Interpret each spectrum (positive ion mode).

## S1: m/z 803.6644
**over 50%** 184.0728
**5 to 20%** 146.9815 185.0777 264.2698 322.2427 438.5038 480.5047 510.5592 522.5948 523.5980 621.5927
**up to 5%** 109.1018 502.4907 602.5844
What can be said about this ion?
Tentatively the lipid SM 40:0;O4 (C45H93N2O8P, [M+H-H2O]+). Elutes at 593 s.
Peak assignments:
602.5844: C40H76NO2+
522.5948: C36H76N+
510.5592: C34H72NO+
438.5038: C30H64N+
264.2698: C18H34N+
184.0728: C5H15NO4P+
109.1018: C8H13+

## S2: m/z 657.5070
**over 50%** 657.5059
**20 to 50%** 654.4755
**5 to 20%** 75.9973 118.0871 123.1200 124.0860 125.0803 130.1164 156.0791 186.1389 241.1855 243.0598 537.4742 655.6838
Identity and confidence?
Ion formula C39H70NaO6+; adduct and structure open. This ion alone may not settle the call. Elutes at 598 s.

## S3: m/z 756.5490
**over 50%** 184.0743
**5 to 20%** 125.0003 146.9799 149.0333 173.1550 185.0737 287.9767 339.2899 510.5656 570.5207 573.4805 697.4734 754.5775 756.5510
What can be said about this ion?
Likely the lipid PC 34:3 (C42H78NO8P, [M+H]+). Elutes at 599 s.
Peak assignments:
756.5510: precursor
339.2899: C21H39O3+
125.0003: C2H6O4P+

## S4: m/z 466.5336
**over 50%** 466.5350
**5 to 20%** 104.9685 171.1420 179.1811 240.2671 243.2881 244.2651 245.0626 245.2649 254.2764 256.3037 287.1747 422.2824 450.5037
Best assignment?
Ion formula probably C32H68N+. Elutes at 610 s.

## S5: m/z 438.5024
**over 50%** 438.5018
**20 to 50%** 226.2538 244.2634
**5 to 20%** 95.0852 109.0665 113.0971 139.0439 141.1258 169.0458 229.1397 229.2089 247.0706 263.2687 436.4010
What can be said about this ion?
By mass alone: 95.0852 C7H11+. No confident formula. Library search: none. Elutes at 612 s.

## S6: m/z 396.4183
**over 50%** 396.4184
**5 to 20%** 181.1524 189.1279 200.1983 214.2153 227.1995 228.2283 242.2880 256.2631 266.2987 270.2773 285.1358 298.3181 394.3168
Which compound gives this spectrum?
Ion formula probably C26H54NO+. A better scan would help confirm this. Elutes at 616 s.

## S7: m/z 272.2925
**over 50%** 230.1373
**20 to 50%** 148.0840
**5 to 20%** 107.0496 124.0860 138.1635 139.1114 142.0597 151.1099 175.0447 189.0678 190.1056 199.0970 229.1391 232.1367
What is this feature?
No confident formula. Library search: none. Elutes at 616 s.

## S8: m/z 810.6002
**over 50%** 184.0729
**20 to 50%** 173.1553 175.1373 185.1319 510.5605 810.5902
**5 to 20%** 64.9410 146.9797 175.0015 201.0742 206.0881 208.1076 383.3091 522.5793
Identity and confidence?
Likely the lipid PC 38:4 (C46H84NO8P, [M+H]+). Elutes at 622 s.
Peak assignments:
810.5902: precursor
510.5605: C34H72NO+
201.0742: C9H13O5+
185.1319: C14H17+
184.0729: C5H15NO4P+

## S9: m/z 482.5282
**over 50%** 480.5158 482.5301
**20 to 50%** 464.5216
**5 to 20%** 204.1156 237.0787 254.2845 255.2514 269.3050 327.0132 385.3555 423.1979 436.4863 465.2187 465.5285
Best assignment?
Ion formula probably C32H68NO+. A better scan would help confirm this. Some main peaks are unassigned, so the spectrum may be mixed. Elutes at 630 s.

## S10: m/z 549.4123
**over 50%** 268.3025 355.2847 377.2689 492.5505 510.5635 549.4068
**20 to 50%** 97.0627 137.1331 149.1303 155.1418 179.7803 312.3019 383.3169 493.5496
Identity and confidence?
By mass alone: 137.1331 C10H17+. No confident formula. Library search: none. Elutes at 632 s.

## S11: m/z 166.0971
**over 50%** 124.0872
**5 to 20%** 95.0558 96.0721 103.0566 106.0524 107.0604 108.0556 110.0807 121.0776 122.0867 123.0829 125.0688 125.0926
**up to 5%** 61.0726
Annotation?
Ion formula probably C8H12N3O+. A better scan would help confirm this. Elutes at 633 s.
Peak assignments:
124.0872: C6H10N3+
108.0556: C5H6N3+
107.0604: C6H7N2+
106.0524: C6H6N2+•

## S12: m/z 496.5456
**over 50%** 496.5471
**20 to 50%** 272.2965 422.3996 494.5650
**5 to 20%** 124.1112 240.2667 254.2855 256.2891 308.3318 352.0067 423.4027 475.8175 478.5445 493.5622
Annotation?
Ion formula probably C33H70NO+. Elutes at 641 s.

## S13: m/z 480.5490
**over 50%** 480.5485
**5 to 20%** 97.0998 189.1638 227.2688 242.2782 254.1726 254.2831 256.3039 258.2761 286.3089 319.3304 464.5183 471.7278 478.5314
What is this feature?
Ion formula probably C33H70N+. Elutes at 647 s.

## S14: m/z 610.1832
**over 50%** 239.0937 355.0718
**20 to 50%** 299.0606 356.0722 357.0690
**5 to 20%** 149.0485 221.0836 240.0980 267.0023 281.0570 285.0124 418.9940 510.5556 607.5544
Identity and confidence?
Reads as siloxane background ion. A better scan would help confirm this. Elutes at 652 s.

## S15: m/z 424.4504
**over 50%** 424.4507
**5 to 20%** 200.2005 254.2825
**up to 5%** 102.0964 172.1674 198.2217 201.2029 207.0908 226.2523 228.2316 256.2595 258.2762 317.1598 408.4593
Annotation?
Ion formula probably C28H58NO+. Elutes at 657 s.

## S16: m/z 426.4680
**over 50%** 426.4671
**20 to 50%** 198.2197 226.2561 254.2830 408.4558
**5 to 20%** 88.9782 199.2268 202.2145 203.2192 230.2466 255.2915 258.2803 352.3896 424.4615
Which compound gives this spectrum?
Ion formula probably C28H60NO+. Elutes at 669 s.

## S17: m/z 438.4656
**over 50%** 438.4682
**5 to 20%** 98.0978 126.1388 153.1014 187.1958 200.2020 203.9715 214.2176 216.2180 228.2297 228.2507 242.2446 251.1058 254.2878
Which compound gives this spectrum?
Ion formula probably C29H60NO+. A better scan would help confirm this. Elutes at 683 s.

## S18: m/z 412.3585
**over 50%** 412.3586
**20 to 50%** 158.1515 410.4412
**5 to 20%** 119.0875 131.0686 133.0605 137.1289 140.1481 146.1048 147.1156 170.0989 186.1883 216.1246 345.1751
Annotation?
No confident formula. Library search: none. Elutes at 688 s.

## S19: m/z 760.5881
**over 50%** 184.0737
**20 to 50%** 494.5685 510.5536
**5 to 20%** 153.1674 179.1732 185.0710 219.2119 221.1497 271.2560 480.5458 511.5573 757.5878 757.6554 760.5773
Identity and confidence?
Ion C42H83NO8P+, likely [M+H]+ of C42H82NO8P; structure open. Class: Glycerophospholipids. Elutes at 690 s.
Peak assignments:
760.5773: precursor
494.5685: C34H72N+
219.2119: C16H27+
184.0737: C5H15NO4P+

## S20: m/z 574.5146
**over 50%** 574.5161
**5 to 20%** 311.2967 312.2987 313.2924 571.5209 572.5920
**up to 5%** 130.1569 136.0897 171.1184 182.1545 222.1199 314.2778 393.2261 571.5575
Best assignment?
Ion formula probably C35H69NNaO3+. This ion alone may not settle the call. Elutes at 690 s.

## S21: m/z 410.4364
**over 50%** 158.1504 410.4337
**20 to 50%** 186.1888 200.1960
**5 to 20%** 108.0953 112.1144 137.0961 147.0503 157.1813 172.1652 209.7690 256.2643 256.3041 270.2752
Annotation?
Ion formula probably C27H56NO+. A better scan would help confirm this. Some main peaks are unassigned, so the spectrum may be mixed. Elutes at 692 s.

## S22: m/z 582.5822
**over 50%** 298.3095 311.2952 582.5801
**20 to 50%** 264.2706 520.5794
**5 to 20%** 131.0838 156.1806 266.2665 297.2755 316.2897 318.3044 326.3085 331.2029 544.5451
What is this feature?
Tentative formulas, best first: C37H76NO3+ (score 0.33, explains 35%). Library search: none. Elutes at 697 s.

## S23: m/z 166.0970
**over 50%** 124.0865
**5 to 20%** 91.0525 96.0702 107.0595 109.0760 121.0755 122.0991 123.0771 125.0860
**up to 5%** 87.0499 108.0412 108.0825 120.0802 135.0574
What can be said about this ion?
Ion C8H12N3O+, likely [M+H]+ of C8H11N3O; structure open. A better scan would help confirm this. Elutes at 703 s.
Candidates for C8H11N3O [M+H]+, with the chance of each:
15% N-(4,6-dimethylpyrimidin-2-yl)acetamide, CC(=O)Nc1nc(C)cc(C)n1
85% something else
Peak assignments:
124.0865: C6H10N3+
121.0755: C7H9N2+
109.0760: C6H9N2+
107.0595: C6H7N2+

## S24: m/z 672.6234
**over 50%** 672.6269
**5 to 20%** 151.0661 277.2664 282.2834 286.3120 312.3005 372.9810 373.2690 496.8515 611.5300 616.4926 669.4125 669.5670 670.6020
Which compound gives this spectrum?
Ion formula C42H83NNaO3+; adduct and structure open. This ion alone may not settle the call. Elutes at 703 s.

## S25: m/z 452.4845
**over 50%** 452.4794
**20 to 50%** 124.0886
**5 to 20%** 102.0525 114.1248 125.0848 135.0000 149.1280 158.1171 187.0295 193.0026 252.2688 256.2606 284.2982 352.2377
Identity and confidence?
Ion formula probably C30H62NO+. A better scan would help confirm this. Elutes at 711 s.

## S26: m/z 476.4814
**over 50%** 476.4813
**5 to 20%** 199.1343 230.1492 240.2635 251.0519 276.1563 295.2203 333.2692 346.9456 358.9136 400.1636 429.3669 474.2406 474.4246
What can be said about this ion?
Ion formula probably C30H63NNaO+. This ion alone may not settle the call. Elutes at 724 s.

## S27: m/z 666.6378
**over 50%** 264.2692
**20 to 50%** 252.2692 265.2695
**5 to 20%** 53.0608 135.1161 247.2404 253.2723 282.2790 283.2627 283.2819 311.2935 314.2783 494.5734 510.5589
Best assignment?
Likely the lipid Cer 42:1;O3 (C42H83NO4, [M+H]+). Elutes at 727 s.
Peak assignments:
510.5589: C34H72NO+
311.2935: C20H39O2+
283.2627: C18H35O2+
282.2790: C18H36NO+
264.2692: C18H34N+
252.2692: C17H34N+
247.2404: C18H31+
135.1161: C10H15+

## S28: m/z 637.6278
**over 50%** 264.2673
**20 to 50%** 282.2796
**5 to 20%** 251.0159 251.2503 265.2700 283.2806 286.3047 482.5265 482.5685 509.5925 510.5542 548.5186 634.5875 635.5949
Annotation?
Tentative formulas, best first: C40H81N2O3+ (score 0.20, explains 40%). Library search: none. Elutes at 730 s.

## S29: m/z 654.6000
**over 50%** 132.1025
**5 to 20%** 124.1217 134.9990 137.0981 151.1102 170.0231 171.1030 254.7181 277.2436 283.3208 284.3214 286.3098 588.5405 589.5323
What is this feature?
By mass alone: 132.1025 C6H14NO2+. Tentative formulas, best first: C40H80NO5+ (score 0.13, explains 31%). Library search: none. Elutes at 735 s.

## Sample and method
Study organism: Pseudomonas aeruginosa group
Mass spectrometer: maXis
Health: cystic fibrosis
Material: sputum culture in artificial CF medium
Setting: pH 85
Dataset: WinCF pH Experiments
MassIVE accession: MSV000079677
